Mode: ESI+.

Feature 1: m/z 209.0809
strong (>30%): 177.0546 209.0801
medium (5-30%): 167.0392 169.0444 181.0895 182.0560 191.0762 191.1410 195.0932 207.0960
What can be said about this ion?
Likely formula C11H12O4 ([M+H]+, ion C11H13O4+). RT 195 s.

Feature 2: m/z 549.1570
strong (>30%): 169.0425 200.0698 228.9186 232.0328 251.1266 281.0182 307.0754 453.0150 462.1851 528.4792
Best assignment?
Tentative composition C24H30NaO13+. This scan alone may not settle the call. RT 206 s.

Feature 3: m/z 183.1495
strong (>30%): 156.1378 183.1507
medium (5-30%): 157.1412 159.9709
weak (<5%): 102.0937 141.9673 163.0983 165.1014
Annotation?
Precursor loses HCN to 156.1378. Ranked ion formulas (unconfirmed): C10H19N2O+, score 0.34. RT 201 s.

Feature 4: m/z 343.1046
strong (>30%): 181.0492 [C9H9O4+]
medium (5-30%): 93.0175 [C2H5O4+] 95.0492 [C6H7O+] 125.0198 130.1174 213.1606 249.1084 303.9936 325.0945 326.9395
Which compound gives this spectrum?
Ion formula C15H19O9+; adduct and structure open. This scan alone may not settle the call. RT 182 s.
Ranked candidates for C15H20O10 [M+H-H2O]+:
  COc1cc(C(=O)OCC2OC(O)C(O)C(O)C2O)cc(OC)c1O, p=0.25
  Benzoic acid + 1O, 2MeO, O-Hex, COc1cc(C(=O)OC2OC(CO)C(O)C(O)C2O)cc(OC)c1O, p=0.05
  other, p=0.70

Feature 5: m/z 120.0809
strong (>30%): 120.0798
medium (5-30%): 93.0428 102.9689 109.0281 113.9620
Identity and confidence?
Tentative composition C8H10N+. RT 51 s.

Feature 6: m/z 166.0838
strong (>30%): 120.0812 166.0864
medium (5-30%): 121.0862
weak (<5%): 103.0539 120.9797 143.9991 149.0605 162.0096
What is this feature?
Unassigned. RT 50 s.

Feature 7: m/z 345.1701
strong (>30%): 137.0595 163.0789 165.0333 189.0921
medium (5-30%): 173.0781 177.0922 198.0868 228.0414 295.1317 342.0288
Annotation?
Ion formula C20H25O5+; adduct and structure open. RT 188 s.

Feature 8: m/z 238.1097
strong (>30%): 192.1016 [C11H14NO2+ loss of CH2O2]
medium (5-30%): 120.0788 139.0236 165.0192 [C8H5O4+ loss of C4H11N] 166.0878 177.1272 193.1073
weak (<5%): 207.2012
What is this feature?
[M+H]+ of C12H15NO4; best candidate, uncertain: N-lactoyl-phenylalanine, CC(O)C(=O)NC(Cc1ccccc1)C(=O)O. RT 177 s.
Ranked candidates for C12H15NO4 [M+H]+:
  N-lactoyl-phenylalanine, CC(O)C(=O)NC(Cc1ccccc1)C(=O)O, p=0.60
  3-hydroxypropionyl phenylalanine, O=C(CCO)NC(Cc1ccccc1)C(=O)O, p=0.07
  other, p=0.33

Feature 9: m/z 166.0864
strong (>30%): 120.0816 [C8H10N+ phenylalanine immonium] 166.0866 [C9H12NO2+ precursor]
medium (5-30%): 103.0529 [C8H7+ loss of CH5NO2]
weak (<5%): 94.0628 107.0381 121.0897 125.9859 131.0485 [C9H7O+ loss of H2O + NH3] 143.9987 149.0545
What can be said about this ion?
[M+H]+ of C9H11NO2, probably Phenylalanine, NC(Cc1ccccc1)C(=O)O. RT 53 s.
Ranked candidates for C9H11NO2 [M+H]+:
  Phenylalanine, NC(Cc1ccccc1)C(=O)O, p=0.75
  other, p=0.25

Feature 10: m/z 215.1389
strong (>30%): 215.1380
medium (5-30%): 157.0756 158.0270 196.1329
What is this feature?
Tentative composition C10H19N2O3+. RT 163 s.

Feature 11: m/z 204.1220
strong (>30%): 158.1174 [C8H16NO2+ loss of CH2O2] 204.1218 [C9H18NO4+ precursor]
medium (5-30%): 117.0537 [C5H9O3+ loss of C4H9NO] 176.0138 186.1192
What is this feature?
Tentative composition C9H18NO4+. RT 164 s.

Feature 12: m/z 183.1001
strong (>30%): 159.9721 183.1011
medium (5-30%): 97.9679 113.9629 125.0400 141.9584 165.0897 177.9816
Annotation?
Reads as inorganic or metal-containing ion. RT 109 s.

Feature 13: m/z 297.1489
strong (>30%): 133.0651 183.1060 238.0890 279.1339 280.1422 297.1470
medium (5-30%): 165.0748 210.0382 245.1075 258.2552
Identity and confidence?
Tentative composition C19H21O3+. Some main peaks are unassigned, so the spectrum may be mixed. RT 203 s.

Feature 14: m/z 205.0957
strong (>30%): 188.0713 [C11H10NO2+ loss of NH3] 205.0978 [C11H13N2O2+ precursor]
medium (5-30%): 134.9597 145.0875 146.0617 189.0789
weak (<5%): 144.0796 [C10H10N+ loss of CH3NO2] 159.0868 164.1207 165.1146
Which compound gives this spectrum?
[M+H]+ of C11H12N2O2, probably Tryptophan, NC(Cc1c[nH]c2ccccc12)C(=O)O. RT 105 s.
Ranked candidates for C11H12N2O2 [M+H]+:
  Tryptophan, NC(Cc1c[nH]c2ccccc12)C(=O)O, p=0.81
  other, p=0.19

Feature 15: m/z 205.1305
strong (>30%): 205.1295 [C10H18N2NaO+ precursor]
medium (5-30%): 107.0818 178.1191 [C9H17NNaO+ loss of HCN]
Annotation?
Ion formula C10H18N2NaO+; adduct and structure open. This scan alone may not settle the call. RT 201 s.

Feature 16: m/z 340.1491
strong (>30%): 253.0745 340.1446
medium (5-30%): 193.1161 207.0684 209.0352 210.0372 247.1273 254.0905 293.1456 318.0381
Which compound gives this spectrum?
Tentative composition C19H22N3OS+. This scan alone may not settle the call. Some main peaks are unassigned, so the spectrum may be mixed. RT 207 s.

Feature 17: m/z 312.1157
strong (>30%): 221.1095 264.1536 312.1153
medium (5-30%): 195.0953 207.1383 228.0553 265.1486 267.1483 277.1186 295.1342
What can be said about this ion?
Tentative composition C17H18N3OS+. This scan alone may not settle the call. RT 185 s.

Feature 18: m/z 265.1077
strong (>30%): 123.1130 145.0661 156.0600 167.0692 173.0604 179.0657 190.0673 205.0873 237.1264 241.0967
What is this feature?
Tentative composition C14H17O5+. This scan alone may not settle the call. RT 193 s.

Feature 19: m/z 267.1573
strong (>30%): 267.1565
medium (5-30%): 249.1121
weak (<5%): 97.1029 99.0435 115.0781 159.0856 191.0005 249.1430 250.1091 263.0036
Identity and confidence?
Ion formula C15H23O4+; adduct and structure open. This scan alone may not settle the call. RT 184 s.

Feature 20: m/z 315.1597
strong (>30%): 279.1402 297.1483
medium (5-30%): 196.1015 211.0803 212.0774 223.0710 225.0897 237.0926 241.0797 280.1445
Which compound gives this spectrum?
Ion formula C19H23O4+; adduct and structure open. This scan alone may not settle the call. RT 215 s.

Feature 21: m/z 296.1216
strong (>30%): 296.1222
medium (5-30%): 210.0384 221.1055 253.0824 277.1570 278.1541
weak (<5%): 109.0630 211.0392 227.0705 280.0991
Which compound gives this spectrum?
[M+H]+ of C17H17N3S; best candidate, uncertain: c1ccc2c(c1)N=C(N1CCNCC1)c1ccccc1S2. RT 199 s.

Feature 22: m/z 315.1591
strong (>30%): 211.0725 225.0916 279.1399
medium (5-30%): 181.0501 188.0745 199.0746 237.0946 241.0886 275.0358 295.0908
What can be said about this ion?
Likely formula C19H22O4 ([M+H]+, ion C19H23O4+). RT 175 s.

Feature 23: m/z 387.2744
strong (>30%): 205.1305 [C10H18N2NaO+]
medium (5-30%): 178.1125 181.0655 [C13H9O+] 206.1330 223.1599 233.0741 235.0292 247.0710 299.1989 [C18H28NaO2+ loss of C2H8N4] 357.0960
Which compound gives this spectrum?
Tentative composition C20H36N4NaO2+. This scan alone may not settle the call. RT 202 s.

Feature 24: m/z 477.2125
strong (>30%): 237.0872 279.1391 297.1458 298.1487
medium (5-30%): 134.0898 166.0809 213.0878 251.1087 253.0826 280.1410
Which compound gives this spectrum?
Ion formula C25H33O9+; adduct and structure open. This scan alone may not settle the call. RT 207 s.

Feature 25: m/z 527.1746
strong (>30%): 181.0489 [C9H9O4+]
medium (5-30%): 182.0540 185.0824 186.0816 199.0582 325.0900 [C15H17O8+] 343.0992 344.1090
weak (<5%): 187.0885 195.1201
Identity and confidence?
Likely formula C24H30O13 ([M+H]+, ion C24H31O13+). This scan alone may not settle the call. RT 205 s.
Ranked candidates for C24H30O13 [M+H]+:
  COc1cc(C(=O)OCC2OC(Oc3cc(OC)c(OC)c(OC)c3)C(O)C(O)C2O)cc(OC)c1O, p=0.17
  other, p=0.83

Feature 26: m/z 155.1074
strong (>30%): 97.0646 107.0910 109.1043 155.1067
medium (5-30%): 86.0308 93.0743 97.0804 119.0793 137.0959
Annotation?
Tentative composition C9H15O2+. RT 221 s.

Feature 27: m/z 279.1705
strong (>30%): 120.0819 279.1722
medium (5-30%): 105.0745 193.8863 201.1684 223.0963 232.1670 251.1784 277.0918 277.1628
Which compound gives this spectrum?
Ion formula C15H23N2O3+; adduct and structure open. This scan alone may not settle the call. RT 168 s.

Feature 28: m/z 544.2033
strong (>30%): 181.0513 [C12H7NO+•]
medium (5-30%): 102.0533 183.0495 [C5H11O7+] 185.0784 199.0662 256.9602 276.8656 321.9405 343.1090 450.1939
What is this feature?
Tentative composition C24H34NO13+. RT 206 s.

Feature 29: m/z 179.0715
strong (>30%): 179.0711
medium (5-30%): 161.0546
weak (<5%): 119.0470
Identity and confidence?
Ion formula C10H11O3+; adduct and structure open. This scan alone may not settle the call. RT 192 s.

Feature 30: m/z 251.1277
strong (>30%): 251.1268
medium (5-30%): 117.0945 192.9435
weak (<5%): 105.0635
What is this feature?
Tentative composition C14H19O4+. Possibly formed in the source. RT 146 s.

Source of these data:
Species: Homo sapiens
Mass spectrometer: maXis
Preparation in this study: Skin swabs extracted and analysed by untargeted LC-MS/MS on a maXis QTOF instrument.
Clinical group: psoriasis
Material: skin swab
Data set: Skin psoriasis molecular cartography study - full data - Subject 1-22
